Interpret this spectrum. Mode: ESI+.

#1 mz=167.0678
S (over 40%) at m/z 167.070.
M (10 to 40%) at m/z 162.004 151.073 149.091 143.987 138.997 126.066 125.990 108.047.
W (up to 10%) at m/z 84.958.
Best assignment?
Ion formula probably C9H11O3+. A better scan would help confirm this. Observed at 0.8 min.

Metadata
Source given for the study: environmental samples
MS platform: maXis
Study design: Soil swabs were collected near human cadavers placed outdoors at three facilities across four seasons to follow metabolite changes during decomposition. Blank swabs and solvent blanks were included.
Sample: treatment: cadaver decomposition; material: soil swab near human cadaver; setting: semi-arid steppe facility; method: reverse phase C18, positive ESI, maXis II
Study: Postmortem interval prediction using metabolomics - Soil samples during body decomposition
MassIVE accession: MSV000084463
